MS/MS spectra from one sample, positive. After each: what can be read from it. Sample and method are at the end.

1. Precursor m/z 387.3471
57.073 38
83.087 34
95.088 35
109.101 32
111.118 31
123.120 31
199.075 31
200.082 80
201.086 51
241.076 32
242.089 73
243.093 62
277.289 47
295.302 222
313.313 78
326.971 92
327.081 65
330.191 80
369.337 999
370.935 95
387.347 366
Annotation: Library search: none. Ranked ion formulas (unconfirmed): C23H47O4+, score 0.91. Top candidate: [M+H]+ of C23H46O4. Assuming C23H47O4+: fragment formulas: 369.337 C23H45O3+, 313.313 C20H41O2+, 295.302 C20H39O+, 277.289 C20H37+. Neutral losses: H2O to 369.337. RT 4.6 min.

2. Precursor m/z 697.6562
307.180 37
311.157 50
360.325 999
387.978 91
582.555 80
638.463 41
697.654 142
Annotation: Ion formula probably C44H86N2NaO2+. A better scan would help confirm this. RT 4.6 min.
Fragment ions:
- 360.325 = C22H43NNaO+
- 697.654 = precursor

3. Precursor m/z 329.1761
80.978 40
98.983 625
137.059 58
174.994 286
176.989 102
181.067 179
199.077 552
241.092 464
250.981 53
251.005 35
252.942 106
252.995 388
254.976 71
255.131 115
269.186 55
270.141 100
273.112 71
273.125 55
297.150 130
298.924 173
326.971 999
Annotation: Ion formula probably C20H25O4+. RT 4.6 min.

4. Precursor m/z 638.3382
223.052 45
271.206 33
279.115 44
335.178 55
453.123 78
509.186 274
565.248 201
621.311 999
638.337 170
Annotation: Ion formula probably C33H54NO7P2+. RT 4.6 min.
Fragment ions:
- 453.123 = C21H27O7P2+
- 509.186 = C25H35O7P2+
- 565.248 = C29H43O7P2+ loss of C4H11N
- 621.311 = C33H51O7P2+ loss of NH3
- 638.337 = precursor
Structure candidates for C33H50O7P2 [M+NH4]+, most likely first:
- CC(C)(C)c1ccc(OP2OCC3(CO2)COP(=O)(Oc2ccc(C(C)(C)C)cc2C(C)(C)C)OC3)c(C(C)(C)C)c1 (0.39)
- not listed (0.61)

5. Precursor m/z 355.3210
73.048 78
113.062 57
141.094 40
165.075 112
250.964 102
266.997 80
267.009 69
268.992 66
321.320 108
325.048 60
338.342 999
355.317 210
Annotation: Ion formula probably C22H43O3+. This ion alone may not settle the call. RT 4.7 min.

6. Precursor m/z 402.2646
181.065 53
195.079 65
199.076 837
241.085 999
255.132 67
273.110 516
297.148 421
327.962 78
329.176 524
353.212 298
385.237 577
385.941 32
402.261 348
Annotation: Likely formula C24H32O4 ([M+NH4]+, ion C24H36NO4+). Class: Benzene and substituted derivatives. RT 4.6 min.
Fragment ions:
- 181.065 = C13H9O+
- 199.076 = C13H11O2+
- 329.176 = C20H25O4+ loss of C4H11N
- 353.212 = C23H29O3+ loss of CH7NO
- 385.237 = C24H33O4+ loss of NH3

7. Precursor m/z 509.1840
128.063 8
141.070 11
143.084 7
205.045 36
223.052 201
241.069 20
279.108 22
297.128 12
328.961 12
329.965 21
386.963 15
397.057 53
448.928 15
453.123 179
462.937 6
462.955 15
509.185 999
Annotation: Likely metal adduct ion. RT 4.7 min.

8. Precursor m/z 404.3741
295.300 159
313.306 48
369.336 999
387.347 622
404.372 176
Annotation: A weak lead: MG 20:0, C23H46O4, [M+NH4]+. RT 4.6 min.
Fragment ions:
- 295.300 = C20H39O+
- 369.336 = C23H45O3+ loss of H2O + NH3
- 387.347 = C23H47O4+ loss of NH3
- 404.372 = precursor

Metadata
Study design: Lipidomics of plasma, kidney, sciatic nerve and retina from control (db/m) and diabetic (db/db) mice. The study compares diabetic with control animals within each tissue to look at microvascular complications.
Run type: pooled QC
Title: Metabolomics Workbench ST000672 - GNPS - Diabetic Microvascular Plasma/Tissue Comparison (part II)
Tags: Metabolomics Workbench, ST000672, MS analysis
